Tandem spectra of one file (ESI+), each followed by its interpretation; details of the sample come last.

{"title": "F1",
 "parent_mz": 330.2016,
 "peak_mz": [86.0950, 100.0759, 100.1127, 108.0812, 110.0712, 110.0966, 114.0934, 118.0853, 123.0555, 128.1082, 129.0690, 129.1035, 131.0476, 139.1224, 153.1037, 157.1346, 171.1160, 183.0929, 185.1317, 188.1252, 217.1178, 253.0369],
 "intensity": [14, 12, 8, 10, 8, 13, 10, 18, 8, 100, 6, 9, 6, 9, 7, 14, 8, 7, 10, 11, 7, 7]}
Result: C15H28N3O5+; most likely C15H27N3O5 as [M+H]+. No structure assigned. A better scan would help confirm this. tR 173 s.
Fragment ions: 86.0950 C5H12N+ | 100.0759 C5H10NO+ | 100.1127 C6H14N+ | 108.0812 C7H10N+ | 110.0712 C5H8N3+ | 110.0966 C7H12N+ | 118.0853 C5H12NO2+ | 123.0555 C6H7N2O+ | 128.1082 C7H14NO+ | 129.0690 C10H9+ | 129.1035 C6H13N2O+ | 139.1224 C8H15N2+ (C7H13NO5 lost) | 153.1037 C8H13N2O+ (C7H15NO4 lost) | 157.1346 C8H17N2O+ (C7H11NO4 lost) | 171.1160 C13H15+ (C2H13N3O5 lost) | 183.0929 C12H11N2+ (C3H17NO5 lost) | 185.1317 C14H17+ (CH11N3O5 lost) | 217.1178 C9H17N2O4+ (C6H11NO lost)

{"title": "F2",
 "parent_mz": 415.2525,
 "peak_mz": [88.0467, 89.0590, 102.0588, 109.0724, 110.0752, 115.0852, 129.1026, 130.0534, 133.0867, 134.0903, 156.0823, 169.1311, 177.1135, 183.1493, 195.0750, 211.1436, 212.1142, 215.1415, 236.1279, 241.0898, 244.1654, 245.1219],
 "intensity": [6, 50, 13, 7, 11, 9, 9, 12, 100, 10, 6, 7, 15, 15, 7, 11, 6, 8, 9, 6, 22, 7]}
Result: [M+H]+ of C18H38O10, probably Nonaethylene glycol, OCCOCCOCCOCCOCCOCCOCCOCCOCCO. tR 176 s.
Fragment ions: 89.0590 C4H9O2+ (*CCOCCO) | 133.0867 C6H13O3+ (*CCOCCOCCO) | 177.1135 C8H17O4+ (*CCOCCOCCOCCO) | 215.1415 C15H19O+ | 241.0898 C8H17O8+ (C10H22O2 lost)
Ranked candidates for C18H38O10 [M+H]+: 0.82 Nonaethylene glycol, OCCOCCOCCOCCOCCOCCOCCOCCOCCO | 0.03 OCCOCCOCCOCC(COCCO)COCCOCCOCCO | 0.15 other

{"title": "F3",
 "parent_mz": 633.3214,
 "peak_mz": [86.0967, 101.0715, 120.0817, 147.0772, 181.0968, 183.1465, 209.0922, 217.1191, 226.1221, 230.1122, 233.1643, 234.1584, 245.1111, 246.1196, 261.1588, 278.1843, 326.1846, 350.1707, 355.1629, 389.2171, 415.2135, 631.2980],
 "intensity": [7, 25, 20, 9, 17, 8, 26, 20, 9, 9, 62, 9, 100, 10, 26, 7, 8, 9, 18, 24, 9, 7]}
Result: C30H45N6O9+; most likely C30H44N6O9 as [M+H]+. No structure assigned. A better scan would help confirm this. tR 178 s.
Fragment ions: 86.0967 C5H12N+ | 101.0715 C4H9N2O+ | 120.0817 C8H10N+ | 147.0772 C5H11N2O3+ | 181.0968 C9H13N2O2+ | 209.0922 C10H13N2O3+ | 226.1221 C15H16NO+ | 230.1122 C9H16N3O4+ | 233.1643 C14H21N2O+ | 246.1196 C8H16N5O4+ | 261.1588 C15H21N2O2+

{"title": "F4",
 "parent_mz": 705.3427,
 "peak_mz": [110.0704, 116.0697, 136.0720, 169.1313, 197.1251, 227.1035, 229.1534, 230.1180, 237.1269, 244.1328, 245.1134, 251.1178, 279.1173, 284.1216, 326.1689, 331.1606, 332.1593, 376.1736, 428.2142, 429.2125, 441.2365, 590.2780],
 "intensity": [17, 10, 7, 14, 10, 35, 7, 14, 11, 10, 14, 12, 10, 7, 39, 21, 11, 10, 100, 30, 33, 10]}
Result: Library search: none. No formula scored well. Fragments with one fitting formula: 116.0697 C5H10NO2+. tR 179 s.

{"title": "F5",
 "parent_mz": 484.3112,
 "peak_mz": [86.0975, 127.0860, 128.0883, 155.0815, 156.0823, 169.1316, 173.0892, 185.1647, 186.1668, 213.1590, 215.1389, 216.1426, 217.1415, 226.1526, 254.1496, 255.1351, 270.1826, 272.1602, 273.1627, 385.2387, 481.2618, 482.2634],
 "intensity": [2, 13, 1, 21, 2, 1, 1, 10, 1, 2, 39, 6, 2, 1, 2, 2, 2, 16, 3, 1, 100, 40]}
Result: C23H42N5O6+; most likely C23H41N5O6 as [M+H]+. No structure assigned. Some main peaks are unassigned, so the spectrum may be mixed. tR 184 s.

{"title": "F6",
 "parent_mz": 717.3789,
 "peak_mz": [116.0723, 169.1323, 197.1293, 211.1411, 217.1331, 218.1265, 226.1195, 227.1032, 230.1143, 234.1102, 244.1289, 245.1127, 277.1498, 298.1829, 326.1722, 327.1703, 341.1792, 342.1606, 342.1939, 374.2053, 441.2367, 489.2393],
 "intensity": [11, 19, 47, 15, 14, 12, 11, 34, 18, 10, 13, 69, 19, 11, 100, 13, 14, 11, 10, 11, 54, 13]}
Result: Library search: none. No formula scored well. Fragments with one fitting formula: 116.0723 C5H10NO2+. tR 197 s.

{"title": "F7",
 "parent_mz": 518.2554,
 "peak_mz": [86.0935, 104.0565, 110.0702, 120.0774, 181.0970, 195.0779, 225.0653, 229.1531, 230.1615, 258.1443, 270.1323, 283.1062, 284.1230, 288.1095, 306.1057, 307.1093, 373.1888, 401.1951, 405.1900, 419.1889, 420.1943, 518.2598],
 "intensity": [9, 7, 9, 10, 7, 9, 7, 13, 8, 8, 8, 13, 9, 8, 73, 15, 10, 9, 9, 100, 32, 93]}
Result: C23H37N5NaO7+; most likely C23H37N5O7 as [M+Na]+. No structure assigned. A better scan would help confirm this. tR 198 s.

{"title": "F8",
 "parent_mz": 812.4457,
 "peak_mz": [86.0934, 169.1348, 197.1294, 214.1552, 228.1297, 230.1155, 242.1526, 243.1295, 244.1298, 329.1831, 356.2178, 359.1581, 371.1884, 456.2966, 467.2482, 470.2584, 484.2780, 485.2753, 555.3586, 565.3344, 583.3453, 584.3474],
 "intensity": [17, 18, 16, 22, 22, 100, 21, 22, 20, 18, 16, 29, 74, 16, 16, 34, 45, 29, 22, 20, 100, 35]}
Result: C36H62N9O12+; most likely C36H61N9O12 as [M+H]+. No structure assigned. tR 198 s.
Fragment ions: 169.1348 C9H17N2O+ | 197.1294 C10H17N2O2+ | 214.1552 C10H20N3O2+

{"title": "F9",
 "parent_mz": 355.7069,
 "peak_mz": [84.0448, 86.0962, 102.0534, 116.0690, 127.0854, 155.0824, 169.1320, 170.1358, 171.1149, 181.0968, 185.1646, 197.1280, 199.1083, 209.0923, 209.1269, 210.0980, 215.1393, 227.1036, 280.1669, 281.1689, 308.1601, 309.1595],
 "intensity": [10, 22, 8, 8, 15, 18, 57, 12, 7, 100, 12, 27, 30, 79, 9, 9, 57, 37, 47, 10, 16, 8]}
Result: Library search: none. No formula scored well. Fragments with one fitting formula: 116.0690 C5H10NO2+, 102.0534 C4H8NO2+, 86.0962 C5H12N+. Often a marker: 86.0962 (leucine or isoleucine immonium); isomers are possible. tR 203 s.

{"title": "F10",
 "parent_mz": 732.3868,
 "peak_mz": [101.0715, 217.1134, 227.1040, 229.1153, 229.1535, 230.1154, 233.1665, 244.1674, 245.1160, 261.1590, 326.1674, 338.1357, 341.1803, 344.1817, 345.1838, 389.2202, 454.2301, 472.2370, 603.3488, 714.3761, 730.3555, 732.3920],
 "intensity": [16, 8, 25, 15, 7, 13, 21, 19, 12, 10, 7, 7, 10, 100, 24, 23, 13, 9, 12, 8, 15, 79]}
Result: C35H54N7O10+; most likely C35H53N7O10 as [M+H]+. No structure assigned. A better scan would help confirm this. tR 204 s.
Fragment ions: 101.0715 C4H9N2O+ | 229.1153 C5H17N4O6+ | 229.1535 C11H21N2O3+ | 233.1665 C14H21N2O+ | 261.1590 C15H21N2O2+ | 603.3488 C30H47N6O7+ (C5H7NO3 lost) | 714.3761 C35H52N7O9+ (H2O lost) | 732.3920 precursor

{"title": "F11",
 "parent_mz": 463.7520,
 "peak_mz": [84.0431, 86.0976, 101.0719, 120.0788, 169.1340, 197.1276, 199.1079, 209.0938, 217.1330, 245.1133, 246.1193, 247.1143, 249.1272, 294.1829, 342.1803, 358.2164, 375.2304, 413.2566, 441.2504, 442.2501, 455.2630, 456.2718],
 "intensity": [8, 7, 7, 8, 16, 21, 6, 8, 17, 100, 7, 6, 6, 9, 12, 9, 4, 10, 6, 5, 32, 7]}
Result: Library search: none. No formula scored well. Fragments with one fitting formula: 101.0719 C4H9N2O+, 86.0976 C5H12N+. tR 217 s.

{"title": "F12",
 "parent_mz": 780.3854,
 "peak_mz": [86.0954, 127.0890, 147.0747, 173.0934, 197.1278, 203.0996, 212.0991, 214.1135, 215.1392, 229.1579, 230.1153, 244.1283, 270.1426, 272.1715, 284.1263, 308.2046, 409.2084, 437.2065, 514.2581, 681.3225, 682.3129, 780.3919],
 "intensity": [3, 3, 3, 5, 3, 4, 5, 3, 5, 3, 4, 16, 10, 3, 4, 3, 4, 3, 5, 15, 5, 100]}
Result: C37H55N7NaO10+; most likely C37H55N7O10 as [M+Na]+. No structure assigned. This ion alone may not settle the call. tR 221 s.
Fragment ions: 86.0954 C5H12N+ | 780.3919 precursor

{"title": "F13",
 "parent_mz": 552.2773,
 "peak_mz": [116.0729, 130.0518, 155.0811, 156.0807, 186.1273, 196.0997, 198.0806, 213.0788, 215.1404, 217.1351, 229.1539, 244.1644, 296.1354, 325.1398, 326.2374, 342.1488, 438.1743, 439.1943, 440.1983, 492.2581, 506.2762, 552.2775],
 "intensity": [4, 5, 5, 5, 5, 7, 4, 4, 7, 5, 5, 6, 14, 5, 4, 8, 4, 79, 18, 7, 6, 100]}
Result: C27H39N5NaO6+; most likely C27H39N5O6 as [M+Na]+. No structure assigned. A better scan would help confirm this. tR 224 s.
Fragment ions: 155.0811 C7H11N2O2+ | 156.0807 C11H10N+ | 217.1351 C13H17N2O+ | 342.1488 C21H21NNaO2+ | 492.2581 C25H35N5NaO4+ (C2H4O2 lost) | 506.2762 C26H37N5NaO4+ (CH2O2 lost) | 552.2775 precursor
Ranked candidates for C27H39N5O6 [M+Na]+: 0.43 CCC(C)C(NC(=O)C1CCCN1C(=O)C(Cc1ccccc1)NC(=O)C1CCCN1C(=O)CN)C(=O)O | 0.10 CC(C)CC(NC(=O)C1CCCN1C(=O)C(Cc1ccccc1)NC(=O)C1CCCN1C(=O)CN)C(=O)O | 0.47 other

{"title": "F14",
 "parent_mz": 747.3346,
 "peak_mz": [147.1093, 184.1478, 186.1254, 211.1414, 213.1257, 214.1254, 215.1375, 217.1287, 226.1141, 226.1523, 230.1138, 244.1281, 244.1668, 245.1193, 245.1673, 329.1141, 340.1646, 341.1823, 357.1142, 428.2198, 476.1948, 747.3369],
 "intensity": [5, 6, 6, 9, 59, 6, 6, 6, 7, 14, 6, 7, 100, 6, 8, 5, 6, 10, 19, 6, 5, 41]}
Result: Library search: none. No formula scored well. tR 224 s.

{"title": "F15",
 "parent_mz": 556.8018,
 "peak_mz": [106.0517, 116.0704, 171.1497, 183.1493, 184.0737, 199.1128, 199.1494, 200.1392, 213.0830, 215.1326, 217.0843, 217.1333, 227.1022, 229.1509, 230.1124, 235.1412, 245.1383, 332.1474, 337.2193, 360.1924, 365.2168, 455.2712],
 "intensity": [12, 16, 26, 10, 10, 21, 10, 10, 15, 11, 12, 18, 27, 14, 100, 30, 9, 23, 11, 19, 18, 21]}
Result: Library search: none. No formula scored well. Fragments with one fitting formula: 116.0704 C5H10NO2+. tR 226 s.

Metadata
Instrument: maXis
Sample: setting: bioreactor; time: 12 h
Title: Bile Acid Bioreactor Samples
